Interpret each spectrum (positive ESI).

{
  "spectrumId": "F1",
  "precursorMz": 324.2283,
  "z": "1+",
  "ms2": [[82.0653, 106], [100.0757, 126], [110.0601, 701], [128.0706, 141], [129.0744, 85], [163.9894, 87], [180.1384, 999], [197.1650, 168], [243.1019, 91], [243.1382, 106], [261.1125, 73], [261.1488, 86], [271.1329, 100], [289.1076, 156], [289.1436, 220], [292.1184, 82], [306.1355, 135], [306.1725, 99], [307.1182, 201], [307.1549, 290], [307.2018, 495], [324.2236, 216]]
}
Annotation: Mass differences fit NH3 to 307.2018. Ranked ion formulas (unconfirmed): C17H30N3O3+ (46% of fragment height). The first would be C17H29N3O3 as [M+H]+. Assuming C17H30N3O3+: peaks explained: 307.2018 C17H27N2O3+, 197.1650 C11H21N2O+, 180.1384 C11H18NO+, 128.0706 C6H10NO2+, 110.0601 C6H8NO+, 100.0757 C5H10NO+, 82.0653 C5H8N+. Elutes at 5.3 min.

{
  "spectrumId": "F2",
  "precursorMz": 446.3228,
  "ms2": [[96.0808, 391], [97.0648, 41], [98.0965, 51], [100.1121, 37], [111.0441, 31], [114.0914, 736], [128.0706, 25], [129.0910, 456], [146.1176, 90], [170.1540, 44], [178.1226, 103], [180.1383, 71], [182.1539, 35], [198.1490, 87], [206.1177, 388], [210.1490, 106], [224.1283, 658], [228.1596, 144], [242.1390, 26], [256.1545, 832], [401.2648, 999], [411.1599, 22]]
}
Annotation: Ion formula probably C22H44N3O6+. Elutes at 6.6 min.
Peak assignments: m/z 96.0808 C6H10N+; m/z 97.0648 C6H9O+; m/z 98.0965 C6H12N+; m/z 114.0914 C6H12NO+; m/z 129.0910 C7H13O2+; m/z 146.1176 C7H16NO2+; m/z 170.1540 C10H20NO+; m/z 178.1226 C11H16NO+; m/z 180.1383 C11H18NO+; m/z 198.1490 C11H20NO2+; m/z 206.1177 C12H16NO2+; m/z 210.1490 C12H20NO2+; m/z 224.1283 C12H18NO3+; m/z 228.1596 C12H22NO3+; m/z 256.1545 C13H22NO4+; m/z 401.2648 C20H37N2O6+

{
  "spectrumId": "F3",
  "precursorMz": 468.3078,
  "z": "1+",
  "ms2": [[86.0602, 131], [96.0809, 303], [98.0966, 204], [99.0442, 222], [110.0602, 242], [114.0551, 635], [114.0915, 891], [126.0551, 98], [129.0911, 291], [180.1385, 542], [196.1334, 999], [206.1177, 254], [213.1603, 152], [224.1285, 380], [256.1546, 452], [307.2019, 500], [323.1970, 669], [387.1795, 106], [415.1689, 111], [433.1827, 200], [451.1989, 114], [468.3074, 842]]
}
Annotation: Fragments with one fitting formula: 129.0911 C7H13O2+, 126.0551 C6H8NO2+, 114.0915 C6H12NO+, 114.0551 C5H8NO2+, 110.0602 C6H8NO+, 99.0442 C5H7O2+, 98.0966 C6H12N+, 96.0809 C6H10N+, 86.0602 C4H8NO+. Elutes at 6.8 min.

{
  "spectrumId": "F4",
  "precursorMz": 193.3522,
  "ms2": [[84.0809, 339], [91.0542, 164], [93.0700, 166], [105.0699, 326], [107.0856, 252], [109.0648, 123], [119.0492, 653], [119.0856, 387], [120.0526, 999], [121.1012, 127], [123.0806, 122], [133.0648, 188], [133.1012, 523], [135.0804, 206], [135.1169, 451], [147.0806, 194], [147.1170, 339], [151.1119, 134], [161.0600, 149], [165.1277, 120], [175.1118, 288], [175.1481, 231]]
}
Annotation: No confident match or formula. Elutes at 6.2 min.

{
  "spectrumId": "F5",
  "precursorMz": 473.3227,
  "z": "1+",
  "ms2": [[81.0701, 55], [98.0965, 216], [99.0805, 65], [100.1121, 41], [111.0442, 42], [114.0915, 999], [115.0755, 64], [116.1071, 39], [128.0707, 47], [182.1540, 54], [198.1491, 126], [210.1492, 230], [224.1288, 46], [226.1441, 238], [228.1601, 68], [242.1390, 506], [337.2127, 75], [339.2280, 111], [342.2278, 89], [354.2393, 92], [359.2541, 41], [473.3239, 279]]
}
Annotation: Ion formula probably C24H45N2O7+. Elutes at 6.1 min.
Peak assignments: m/z 81.0701 C6H9+; m/z 98.0965 C6H12N+; m/z 99.0805 C6H11O+; m/z 100.1121 C6H14N+; m/z 111.0442 C6H7O2+; m/z 114.0915 C6H12NO+; m/z 115.0755 C6H11O2+; m/z 128.0707 C6H10NO2+; m/z 182.1540 C11H20NO+; m/z 198.1491 C11H20NO2+; m/z 210.1492 C12H20NO2+; m/z 224.1288 C12H18NO3+; m/z 226.1441 C12H20NO3+; m/z 228.1601 C12H22NO3+; m/z 242.1390 C12H20NO4+; m/z 339.2280 C18H31N2O4+; m/z 342.2278 C18H32NO5+; m/z 359.2541 C18H35N2O5+; m/z 473.3239 C24H45N2O7+ (precursor)

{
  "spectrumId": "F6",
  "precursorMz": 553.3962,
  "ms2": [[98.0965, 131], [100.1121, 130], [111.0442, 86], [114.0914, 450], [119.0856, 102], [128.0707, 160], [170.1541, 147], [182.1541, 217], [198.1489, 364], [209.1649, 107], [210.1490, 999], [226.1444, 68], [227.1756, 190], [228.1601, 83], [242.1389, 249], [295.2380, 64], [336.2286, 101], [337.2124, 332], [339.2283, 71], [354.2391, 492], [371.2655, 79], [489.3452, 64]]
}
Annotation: Ranked ion formulas (unconfirmed): C29H53N4O6+ (100% of fragment height). The first would be C29H52N4O6 as [M+H]+. Assuming C29H53N4O6+: fragments: 371.2655 C18H35N4O4+, 354.2391 C18H32N3O4+, 339.2283 C18H31N2O4+, 337.2124 C18H29N2O4+, 336.2286 C18H30N3O3+, 295.2380 C17H31N2O2+, 242.1389 C12H20NO4+, 228.1601 C12H22NO3+, 227.1756 C12H23N2O2+, 226.1444 C12H20NO3+, 210.1490 C12H20NO2+, 209.1649 C12H21N2O+, 198.1489 C11H20NO2+, 182.1541 C11H20NO+, 170.1541 C10H20NO+, 128.0707 C6H10NO2+, 119.0856 C9H11+, 114.0914 C6H12NO+, 111.0442 C6H7O2+, 100.1121 C6H14N+, 98.0965 C6H12N+. Elutes at 6.7 min.

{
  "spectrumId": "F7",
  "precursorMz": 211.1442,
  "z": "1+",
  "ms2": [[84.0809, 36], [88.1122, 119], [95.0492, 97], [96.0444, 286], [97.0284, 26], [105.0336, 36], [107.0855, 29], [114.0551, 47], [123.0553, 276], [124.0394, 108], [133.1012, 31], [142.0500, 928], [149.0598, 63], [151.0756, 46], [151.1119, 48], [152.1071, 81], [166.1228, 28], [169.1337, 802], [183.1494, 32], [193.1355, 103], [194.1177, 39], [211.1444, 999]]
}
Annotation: C11H19N2O2+; most likely C11H18N2O2 as [M+H]+. No structure assigned. Elutes at 6.1 min.
Peak assignments: m/z 88.1122 C5H14N+; m/z 95.0492 C6H7O+; m/z 96.0444 C5H6NO+; m/z 114.0551 C5H8NO2+; m/z 123.0553 C6H7N2O+; m/z 124.0394 C6H6NO2+; m/z 151.0756 C9H11O2+; m/z 151.1119 C10H15O+; m/z 152.1071 C9H14NO+; m/z 169.1337 C9H17N2O+; m/z 194.1177 C11H16NO2+; m/z 211.1444 C11H19N2O2+ (precursor)

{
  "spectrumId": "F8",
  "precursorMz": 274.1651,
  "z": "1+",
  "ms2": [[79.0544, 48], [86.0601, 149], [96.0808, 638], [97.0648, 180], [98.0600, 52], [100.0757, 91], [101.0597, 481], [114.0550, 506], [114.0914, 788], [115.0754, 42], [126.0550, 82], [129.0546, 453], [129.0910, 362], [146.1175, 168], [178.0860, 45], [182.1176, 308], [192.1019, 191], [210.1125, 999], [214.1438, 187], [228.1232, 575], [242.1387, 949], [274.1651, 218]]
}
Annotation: Tentatively 6-[(6-methoxy-6-oxohexyl)amino]-6-oxohexanoic acid, COC(=O)CCCCCNC(=O)CCCCC(=O)O or a related isomer (C13H23NO5, [M+H]+). Class: Fatty Acyls. Elutes at 5.7 min.
Peak assignments: m/z 79.0544 C6H7+; m/z 86.0601 C4H8NO+; m/z 96.0808 C6H10N+; m/z 97.0648 C6H9O+; m/z 98.0600 C5H8NO+; m/z 100.0757 C5H10NO+; m/z 101.0597 C5H9O2+; m/z 114.0550 C5H8NO2+; m/z 114.0914 C6H12NO+; m/z 115.0754 C6H11O2+; m/z 126.0550 C6H8NO2+; m/z 129.0546 C6H9O3+; m/z 129.0910 C7H13O2+; m/z 146.1175 C7H16NO2+; m/z 178.0860 C10H12NO2+; m/z 182.1176 C10H16NO2+; m/z 192.1019 C11H14NO2+; m/z 210.1125 C11H16NO3+; m/z 214.1438 C11H20NO3+; m/z 228.1232 C11H18NO4+; m/z 242.1387 C12H20NO4+; m/z 274.1651 C13H24NO5+ (precursor)
Chance of each structure for C13H23NO5 [M+H]+: COC(=O)CCCCCNC(=O)CCCC(=O)OC (in silico): 0.11; 6-[(6-methoxy-6-oxohexyl)amino]-6-oxohexanoic acid, COC(=O)CCCCCNC(=O)CCCCC(=O)O: 0.04; none of these: 0.85

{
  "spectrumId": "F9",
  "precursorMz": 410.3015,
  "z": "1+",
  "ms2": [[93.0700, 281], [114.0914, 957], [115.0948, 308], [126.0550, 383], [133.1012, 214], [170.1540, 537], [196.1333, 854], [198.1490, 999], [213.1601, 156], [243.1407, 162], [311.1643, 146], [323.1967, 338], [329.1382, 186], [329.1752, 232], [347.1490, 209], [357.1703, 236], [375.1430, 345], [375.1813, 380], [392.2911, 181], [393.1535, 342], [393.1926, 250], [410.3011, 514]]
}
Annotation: Ion formula probably C22H40N3O4+. This ion alone may not settle the call. Elutes at 6.4 min.
Peak assignments: m/z 93.0700 C7H9+; m/z 114.0914 C6H12NO+; m/z 126.0550 C6H8NO2+; m/z 133.1012 C10H13+; m/z 170.1540 C10H20NO+; m/z 196.1333 C11H18NO2+; m/z 198.1490 C11H20NO2+; m/z 213.1601 C11H21N2O2+; m/z 323.1967 C17H27N2O4+; m/z 392.2911 C22H38N3O3+; m/z 410.3011 C22H40N3O4+ (precursor)

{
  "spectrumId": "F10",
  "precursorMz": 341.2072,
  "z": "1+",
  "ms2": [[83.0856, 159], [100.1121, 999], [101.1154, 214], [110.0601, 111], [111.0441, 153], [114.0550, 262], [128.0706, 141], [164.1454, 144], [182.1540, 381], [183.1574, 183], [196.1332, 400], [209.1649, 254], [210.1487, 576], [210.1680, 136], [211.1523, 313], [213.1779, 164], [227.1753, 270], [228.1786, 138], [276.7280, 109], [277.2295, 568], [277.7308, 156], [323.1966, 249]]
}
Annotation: Ion formula probably C17H29N2O5+. Elutes at 5.4 min.
Peak assignments: m/z 83.0856 C6H11+; m/z 100.1121 C6H14N+; m/z 110.0601 C6H8NO+; m/z 111.0441 C6H7O2+; m/z 114.0550 C5H8NO2+; m/z 128.0706 C6H10NO2+; m/z 182.1540 C11H20NO+; m/z 196.1332 C11H18NO2+; m/z 209.1649 C12H21N2O+; m/z 210.1487 C12H20NO2+; m/z 227.1753 C12H23N2O2+; m/z 323.1966 C17H27N2O4+

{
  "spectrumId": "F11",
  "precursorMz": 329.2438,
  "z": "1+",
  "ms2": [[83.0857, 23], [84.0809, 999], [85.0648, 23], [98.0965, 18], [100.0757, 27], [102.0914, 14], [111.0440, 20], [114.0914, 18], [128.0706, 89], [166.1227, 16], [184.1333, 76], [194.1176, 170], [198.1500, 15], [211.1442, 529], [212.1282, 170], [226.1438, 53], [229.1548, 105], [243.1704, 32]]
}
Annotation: C17H33N2O4+; most likely C17H32N2O4 as [M+H]+. No structure assigned. Class: Fatty Acyls. A better scan would help confirm this. Elutes at 5.7 min.
Peak assignments: m/z 84.0809 C5H10N+; m/z 128.0706 C6H10NO2+; m/z 184.1333 C10H18NO2+; m/z 211.1442 C11H19N2O2+; m/z 212.1282 C11H18NO3+; m/z 226.1438 C12H20NO3+; m/z 229.1548 C11H21N2O3+
Chance of each structure for C17H32N2O4 [M+H]+: CCCCC(=O)NCCCCCC(=O)NCCCCCC(=O)O (in silico): 0.09; CC(C)CC(=O)NCCCCCC(=O)NCCCCCC(=O)O (in silico): 0.05; none of these: 0.86

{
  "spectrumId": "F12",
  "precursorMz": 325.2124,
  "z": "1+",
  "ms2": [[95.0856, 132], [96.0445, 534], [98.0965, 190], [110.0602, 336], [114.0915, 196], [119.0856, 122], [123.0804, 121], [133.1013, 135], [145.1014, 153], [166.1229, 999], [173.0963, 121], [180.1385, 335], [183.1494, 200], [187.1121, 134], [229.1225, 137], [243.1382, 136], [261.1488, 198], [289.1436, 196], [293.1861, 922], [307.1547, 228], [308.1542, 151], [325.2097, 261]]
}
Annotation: Ion formula probably C17H29N2O4+. A better scan would help confirm this. Elutes at 6.0 min.
Peak assignments: m/z 95.0856 C7H11+; m/z 96.0445 C5H6NO+; m/z 98.0965 C6H12N+; m/z 110.0602 C6H8NO+; m/z 114.0915 C6H12NO+; m/z 119.0856 C9H11+; m/z 123.0804 C8H11O+; m/z 133.1013 C10H13+; m/z 145.1014 C11H13+; m/z 166.1229 C10H16NO+; m/z 173.0963 C12H13O+; m/z 180.1385 C11H18NO+; m/z 183.1494 C10H19N2O+; m/z 229.1225 C15H17O2+; m/z 243.1382 C16H19O2+; m/z 261.1488 C16H21O3+; m/z 293.1861 C16H25N2O3+; m/z 325.2097 C17H29N2O4+ (precursor)

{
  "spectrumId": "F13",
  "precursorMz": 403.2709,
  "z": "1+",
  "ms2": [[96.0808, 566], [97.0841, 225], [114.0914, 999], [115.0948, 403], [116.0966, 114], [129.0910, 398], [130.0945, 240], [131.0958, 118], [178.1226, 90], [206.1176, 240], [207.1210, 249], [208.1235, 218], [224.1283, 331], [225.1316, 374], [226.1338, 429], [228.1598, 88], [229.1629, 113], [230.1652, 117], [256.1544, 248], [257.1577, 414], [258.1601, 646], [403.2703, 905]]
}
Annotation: Ranked ion formulas (unconfirmed): C22H35N4O3+ (51% of fragment height). The first would be C22H34N4O3 as [M+H]+. Assuming C22H35N4O3+: fragments: 258.1601 C15H20N3O+, 230.1652 C14H20N3+, 228.1598 C12H22NO3+, 226.1338 C14H16N3+, 224.1283 C12H18NO3+, 206.1176 C12H16NO2+, 178.1226 C11H16NO+, 129.0910 C7H13O2+, 114.0914 C6H12NO+, 96.0808 C6H10N+. Elutes at 6.6 min.

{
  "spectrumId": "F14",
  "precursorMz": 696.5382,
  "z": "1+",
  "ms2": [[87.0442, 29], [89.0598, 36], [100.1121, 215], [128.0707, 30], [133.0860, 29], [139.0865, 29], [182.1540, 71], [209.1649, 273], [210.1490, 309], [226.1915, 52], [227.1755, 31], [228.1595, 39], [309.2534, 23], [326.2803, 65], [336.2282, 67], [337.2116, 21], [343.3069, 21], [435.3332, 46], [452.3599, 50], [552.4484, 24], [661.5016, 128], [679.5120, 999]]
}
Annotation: Tentatively O=C1CCCCC(=O)NCCCCCCNC(=O)CCCCC(=O)NCCCCCCNC(=O)CCCCC(=O)NCCCCCCN1 (C36H66N6O6, [M+NH4]+). Elutes at 5.5 min.
Peak assignments: m/z 100.1121 C6H14N+; m/z 182.1540 C11H20NO+; m/z 209.1649 C12H21N2O+; m/z 210.1490 C12H20NO2+; m/z 226.1915 C12H24N3O+; m/z 326.2803 C18H36N3O2+; m/z 336.2282 C18H30N3O3+; m/z 435.3332 C24H43N4O3+; m/z 452.3599 C24H46N5O3+; m/z 661.5016 C36H65N6O5+; m/z 679.5120 C36H67N6O6+
Chance of each structure for C36H66N6O6 [M+NH4]+: O=C1CCCCC(=O)NCCCCCCNC(=O)CCCCC(=O)NCCCCCCNC(=O)CCCCC(=O)NCCCCCCN1: 0.57; none of these: 0.43

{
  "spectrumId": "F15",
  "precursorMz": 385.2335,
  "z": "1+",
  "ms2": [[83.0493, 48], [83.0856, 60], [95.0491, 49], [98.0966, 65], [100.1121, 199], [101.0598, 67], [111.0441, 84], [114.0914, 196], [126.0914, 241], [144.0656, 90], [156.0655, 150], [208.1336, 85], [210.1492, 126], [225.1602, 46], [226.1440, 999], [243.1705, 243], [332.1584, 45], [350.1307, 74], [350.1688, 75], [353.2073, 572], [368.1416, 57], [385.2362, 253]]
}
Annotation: Ion formula probably C19H33N2O6+. Elutes at 5.3 min.
Peak assignments: m/z 83.0493 C5H7O+; m/z 83.0856 C6H11+; m/z 95.0491 C6H7O+; m/z 98.0966 C6H12N+; m/z 100.1121 C6H14N+; m/z 101.0598 C5H9O2+; m/z 111.0441 C6H7O2+; m/z 114.0914 C6H12NO+; m/z 126.0914 C7H12NO+; m/z 144.0656 C6H10NO3+; m/z 156.0655 C7H10NO3+; m/z 208.1336 C12H18NO2+; m/z 210.1492 C12H20NO2+; m/z 225.1602 C12H21N2O2+; m/z 226.1440 C12H20NO3+; m/z 243.1705 C12H23N2O3+; m/z 353.2073 C18H29N2O5+; m/z 385.2362 C19H33N2O6+ (precursor)

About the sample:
Source given for the study: environmental samples
Mass spectrometer: Q Exactive
Preparation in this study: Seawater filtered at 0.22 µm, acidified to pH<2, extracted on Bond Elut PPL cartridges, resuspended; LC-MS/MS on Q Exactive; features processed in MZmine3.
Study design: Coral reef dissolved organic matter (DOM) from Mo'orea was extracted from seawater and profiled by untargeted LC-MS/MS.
Material: seawater DOM (PPL extract)
Method: Q Exactive LC-MS/MS, PPL extract
Setting: coral reef, Mo'orea
Title: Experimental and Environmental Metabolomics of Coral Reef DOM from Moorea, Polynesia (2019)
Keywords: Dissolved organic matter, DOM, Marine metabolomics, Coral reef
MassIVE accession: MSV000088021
